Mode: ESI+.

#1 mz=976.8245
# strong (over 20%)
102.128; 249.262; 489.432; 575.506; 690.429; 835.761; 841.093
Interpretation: Tentative composition C63H108NO6+. The selected precursor is its M+2 isotope peak. (p = 0.62) The spectrum may be mixed. RT = 20.5 min Collision energy 30.

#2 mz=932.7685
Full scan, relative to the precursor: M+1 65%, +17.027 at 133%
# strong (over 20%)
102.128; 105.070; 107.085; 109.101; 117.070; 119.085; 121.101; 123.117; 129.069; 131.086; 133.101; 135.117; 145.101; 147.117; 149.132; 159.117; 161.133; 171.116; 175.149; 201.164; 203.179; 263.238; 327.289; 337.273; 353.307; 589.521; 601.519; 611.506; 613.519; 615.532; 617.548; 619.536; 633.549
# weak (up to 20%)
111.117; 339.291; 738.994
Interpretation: Tentative composition C60H102NO6+. (p = 0.76). RT = 20.6 min Collision energy 30.
Peak formulas, by exact mass: 105.070 C8H9+; 107.085 C8H11+; 109.101 C8H13+; 111.117 C8H15+; 117.070 C9H9+; 119.085 C9H11+; 121.101 C9H13+; 123.117 C9H15+; 129.069 C10H9+; 131.086 C10H11+; 133.101 C10H13+; 135.117 C10H15+; 145.101 C11H13+; 147.117 C11H15+; 149.132 C11H17+; 159.117 C12H15+; 161.133 C12H17+; 171.116 C13H15+; 175.149 C13H19+; 201.164 C15H21+; 203.179 C15H23+; 327.289 C20H39O3+; 337.273 C21H37O3+; 339.291 C24H37N+•; 353.307 C25H39N+•; 589.521 C41H67NO+•; 601.519 C39H69O4+; 611.506 C43H65NO+•; 613.519 C40H69O4+; 615.532 C40H71O4+; 617.548 C40H73O4+

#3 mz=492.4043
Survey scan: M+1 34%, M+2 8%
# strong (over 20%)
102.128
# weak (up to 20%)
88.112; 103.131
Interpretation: Tentative composition C30H54NO4+. (p = 0.65). RT = 20.6 min Collision energy 30.
Peak formulas, by exact mass: 88.112 C5H14N+; 102.128 C6H16N+

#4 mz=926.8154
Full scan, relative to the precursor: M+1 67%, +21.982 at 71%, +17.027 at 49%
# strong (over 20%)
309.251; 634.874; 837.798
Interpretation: Tentative composition C59H108NO6+. A better scan would help confirm this. RT = 20.6 min Collision energy 30.

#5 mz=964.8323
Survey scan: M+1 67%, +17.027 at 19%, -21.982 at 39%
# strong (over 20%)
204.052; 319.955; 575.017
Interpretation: Tentative composition C62H110NO6+. RT = 20.6 min Collision energy 30.

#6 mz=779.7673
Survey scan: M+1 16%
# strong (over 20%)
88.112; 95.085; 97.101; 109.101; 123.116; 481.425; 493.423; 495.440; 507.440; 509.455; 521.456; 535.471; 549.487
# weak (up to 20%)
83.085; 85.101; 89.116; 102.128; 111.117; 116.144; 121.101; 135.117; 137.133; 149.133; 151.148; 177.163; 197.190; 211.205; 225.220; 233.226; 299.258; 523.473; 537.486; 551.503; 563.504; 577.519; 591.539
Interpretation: Tentative composition C50H100NO4+. The selected precursor is its M+1 isotope peak. (p = 0.74). RT = 20.6 min Collision energy 30.

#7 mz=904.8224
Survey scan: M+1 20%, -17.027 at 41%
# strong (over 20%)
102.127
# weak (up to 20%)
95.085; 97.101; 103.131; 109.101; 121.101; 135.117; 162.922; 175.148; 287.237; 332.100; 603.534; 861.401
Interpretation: Tentative composition C57H108NO6+. The selected precursor is its M+2 isotope peak. (p = 0.73). RT = 20.6 min Collision energy 30.

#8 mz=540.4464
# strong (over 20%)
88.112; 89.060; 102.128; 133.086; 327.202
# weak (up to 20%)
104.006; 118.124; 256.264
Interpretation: Tentative composition C28H62NO8+. (p = 0.66). RT = 20.6 min Collision energy 30.
Peak formulas, by exact mass: 327.202 C14H31O8+

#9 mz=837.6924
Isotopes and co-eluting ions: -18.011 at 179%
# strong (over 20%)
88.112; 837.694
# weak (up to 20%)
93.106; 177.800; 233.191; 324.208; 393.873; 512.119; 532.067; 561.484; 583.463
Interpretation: Tentative composition C52H94NaO6+. This ion alone may not settle the call. RT = 20.6 min Collision energy 30.

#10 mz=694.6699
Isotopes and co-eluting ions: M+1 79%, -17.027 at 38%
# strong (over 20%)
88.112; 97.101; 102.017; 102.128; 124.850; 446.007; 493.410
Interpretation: Composition C44H88NO4+; not identified further. A better scan would help confirm this. (p = 0.97). RT = 20.6 min Collision energy 30.
Peak formulas, by exact mass: 97.101 C7H13+

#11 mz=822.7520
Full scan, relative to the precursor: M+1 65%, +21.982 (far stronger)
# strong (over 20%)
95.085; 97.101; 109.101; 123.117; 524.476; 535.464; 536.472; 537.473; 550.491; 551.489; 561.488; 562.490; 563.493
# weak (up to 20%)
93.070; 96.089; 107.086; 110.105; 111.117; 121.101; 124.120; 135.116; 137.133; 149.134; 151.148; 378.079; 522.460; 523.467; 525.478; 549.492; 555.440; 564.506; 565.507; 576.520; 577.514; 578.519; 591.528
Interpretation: Fragments with one fitting formula: 151.148 C11H19+, 137.133 C10H17+, 135.116 C10H15+, 111.117 C8H15+, 109.101 C8H13+, 97.101 C7H13+, 95.085 C7H11+, 93.070 C7H9+. No confident formula. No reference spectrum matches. RT = 20.6 min Collision energy 30.

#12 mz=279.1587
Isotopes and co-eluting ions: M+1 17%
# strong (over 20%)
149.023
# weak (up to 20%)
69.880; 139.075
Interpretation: Ion C16H23O4+, likely [M+H]+ of C16H22O4; structure open. Likely class: Benzene and substituted derivatives. (p = 0.73). RT = 20.6 min Collision energy 30.
Peak formulas, by exact mass: 139.075 C8H11O2+; 149.023 C8H5O3+
Possible structures for C16H22O4 [M+H]+ (probability): Dibutyl phthalate, CCCCOC(=O)c1ccccc1C(=O)OCCCC 0.26; Diisobutyl phthalate, CC(C)COC(=O)c1ccccc1C(=O)OCC(C)C 0.06; Octyl hydrogen phthalate, CCCCCCCCOC(=O)c1ccccc1C(=O)O 0.05; not listed 0.63

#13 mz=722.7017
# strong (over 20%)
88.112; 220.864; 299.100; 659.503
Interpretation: Tentative composition C46H92NO4+. A better scan would help confirm this. Some main peaks are unassigned, so the spectrum may be mixed. RT = 20.6 min Collision energy 30.

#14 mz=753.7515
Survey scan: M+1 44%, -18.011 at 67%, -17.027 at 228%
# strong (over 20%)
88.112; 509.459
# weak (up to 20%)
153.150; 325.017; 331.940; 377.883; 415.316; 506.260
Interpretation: Tentative composition C48H98NO4+. The selected precursor is its M+1 isotope peak. RT = 20.6 min Collision energy 30.

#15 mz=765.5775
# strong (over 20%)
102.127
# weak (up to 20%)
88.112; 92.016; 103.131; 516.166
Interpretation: Fragments with one fitting formula: 102.127 C6H16N+, 88.112 C5H14N+. No confident formula. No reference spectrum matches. The spectrum may be mixed. RT = 20.6 min Collision energy 30.

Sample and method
Instrument: Thermo Orbitrap ID-X Tribrid
Run type: pooled QC
Method: positive mode lipidomics, C18
Sample: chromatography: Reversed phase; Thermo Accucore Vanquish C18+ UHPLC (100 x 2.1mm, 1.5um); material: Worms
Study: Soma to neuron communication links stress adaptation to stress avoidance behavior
